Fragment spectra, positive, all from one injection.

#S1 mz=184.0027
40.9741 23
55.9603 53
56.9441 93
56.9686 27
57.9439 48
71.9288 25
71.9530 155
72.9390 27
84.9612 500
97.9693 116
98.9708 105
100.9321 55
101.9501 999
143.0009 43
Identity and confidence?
Reads as inorganic or metal-containing ion. Estimated probability 0.80. RT 852 s.

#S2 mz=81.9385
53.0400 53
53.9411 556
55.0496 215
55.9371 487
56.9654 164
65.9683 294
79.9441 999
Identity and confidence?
Reads as inorganic or metal-containing ion. Estimated probability 0.80. RT 854 s.

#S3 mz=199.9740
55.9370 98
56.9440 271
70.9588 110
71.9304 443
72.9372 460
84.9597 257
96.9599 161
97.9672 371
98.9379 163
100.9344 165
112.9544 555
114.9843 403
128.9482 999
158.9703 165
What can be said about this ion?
Reads as inorganic or metal-containing ion. Estimated probability 0.80. RT 856 s.

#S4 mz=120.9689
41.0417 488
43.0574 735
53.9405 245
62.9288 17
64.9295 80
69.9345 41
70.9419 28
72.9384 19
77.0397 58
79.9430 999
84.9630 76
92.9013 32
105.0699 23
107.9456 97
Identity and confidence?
Reads as inorganic or metal-containing ion. Estimated probability 0.80. RT 857 s.

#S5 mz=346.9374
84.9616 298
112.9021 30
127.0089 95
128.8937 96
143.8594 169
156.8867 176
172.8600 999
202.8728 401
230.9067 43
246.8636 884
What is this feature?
Reads as inorganic or metal-containing ion. Estimated probability 0.80. RT 858 s.

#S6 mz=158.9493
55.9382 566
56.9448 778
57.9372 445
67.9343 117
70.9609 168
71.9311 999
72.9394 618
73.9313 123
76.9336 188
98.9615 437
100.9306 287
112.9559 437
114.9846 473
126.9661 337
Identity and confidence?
Reads as inorganic or metal-containing ion. Estimated probability 0.80. RT 859 s.

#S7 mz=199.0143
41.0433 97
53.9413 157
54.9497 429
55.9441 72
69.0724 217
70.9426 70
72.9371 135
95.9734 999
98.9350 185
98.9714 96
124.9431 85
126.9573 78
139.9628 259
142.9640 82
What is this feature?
Reads as inorganic or metal-containing ion. Estimated probability 0.80. RT 863 s.

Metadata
Source given for the study: unidentified soil organisms
MS platform: TripleTOF 5600
Method: positive mode, TripleTOF 5600
Material: soil
Data set: Nitrogen deposition soil samples
Keywords: untargeted soil metabolomics
